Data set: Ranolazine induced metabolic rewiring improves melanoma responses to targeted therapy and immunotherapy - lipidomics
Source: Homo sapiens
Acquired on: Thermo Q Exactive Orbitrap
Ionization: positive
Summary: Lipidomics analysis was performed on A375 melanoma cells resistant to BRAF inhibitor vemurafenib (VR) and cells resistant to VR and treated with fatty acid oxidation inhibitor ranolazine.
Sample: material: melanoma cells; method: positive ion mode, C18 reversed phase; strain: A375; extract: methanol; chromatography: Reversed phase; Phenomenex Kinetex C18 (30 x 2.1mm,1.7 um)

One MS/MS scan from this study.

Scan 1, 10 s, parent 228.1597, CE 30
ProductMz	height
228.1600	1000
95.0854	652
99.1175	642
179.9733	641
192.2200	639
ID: Best ion formula, uncertain: C12H22NO3+. Estimated probability 0.83. The spectrum may be mixed.
Peaks: 95.0854 C7H11+; 99.1175 C7H15+; 228.1600 C12H22NO3+ precursor
